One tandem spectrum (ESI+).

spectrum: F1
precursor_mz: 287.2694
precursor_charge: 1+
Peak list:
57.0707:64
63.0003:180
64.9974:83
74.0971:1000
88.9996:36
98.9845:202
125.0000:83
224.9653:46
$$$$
Tentative composition C16H35N2O2+. Confidence 0.87. Retention 399 s.
Annotated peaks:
- 74.0971 = C4H12N+
- 57.0707 = C4H9+

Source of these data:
Instrument: Q Exactive
Preparation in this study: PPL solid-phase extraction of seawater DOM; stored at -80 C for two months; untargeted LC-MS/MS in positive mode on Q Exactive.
Run type: pooled QC
Method: LC-MS/MS positive mode, Q Exactive
Study: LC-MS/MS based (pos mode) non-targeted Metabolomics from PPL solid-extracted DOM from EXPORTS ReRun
